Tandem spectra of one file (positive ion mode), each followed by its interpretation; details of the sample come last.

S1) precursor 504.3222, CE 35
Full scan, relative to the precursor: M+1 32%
57.0705 4 C4H9+
263.0458 10 C13H12O4P+
319.1087 45 C17H20O4P+
375.1711 100 C21H28O4P+
431.2339 6 C25H36O4P+ loss of C4H11N
Call: [M+NH4]+ of C29H43O4P; best candidate, uncertain: CC(C)(C)c1cc2c(c(C(C)(C)C)c1)OP(=O)(O)Oc1c(cc(C(C)(C)C)cc1C(C)(C)C)C2. It comes off at 1.4 min.
Possible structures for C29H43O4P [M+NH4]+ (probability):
- CC(C)(C)c1cc2c(c(C(C)(C)C)c1)OP(=O)(O)Oc1c(cc(C(C)(C)C)cc1C(C)(C)C)C2 (62%)
- other (38%)

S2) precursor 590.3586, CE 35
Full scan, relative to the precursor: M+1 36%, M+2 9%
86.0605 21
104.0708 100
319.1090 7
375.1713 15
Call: Low-mass fragments fit 104.0708 C4H10NO2+, 86.0605 C4H8NO+. It comes off at 1.4 min.

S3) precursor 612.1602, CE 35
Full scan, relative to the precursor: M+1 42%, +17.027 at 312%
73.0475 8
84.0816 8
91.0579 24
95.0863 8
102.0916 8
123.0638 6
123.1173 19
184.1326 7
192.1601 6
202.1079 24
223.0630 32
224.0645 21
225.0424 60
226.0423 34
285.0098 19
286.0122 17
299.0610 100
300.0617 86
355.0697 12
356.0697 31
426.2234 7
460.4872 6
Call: Likely siloxane background ion. It comes off at 1.4 min.

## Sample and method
Species: Mus musculus
Instrument: Thermo Q Exactive Orbitrap
Preparation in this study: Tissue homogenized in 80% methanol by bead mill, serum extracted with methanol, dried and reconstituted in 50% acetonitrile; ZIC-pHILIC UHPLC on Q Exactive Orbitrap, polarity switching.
Health: diabetic pregnancy (hyperglycemic)
Material: fetal heart
Genotype: Akita diabetic dam
Time: embryonic day 12
Treatment: 13C-glucose infusion of dam for 3 hours
Data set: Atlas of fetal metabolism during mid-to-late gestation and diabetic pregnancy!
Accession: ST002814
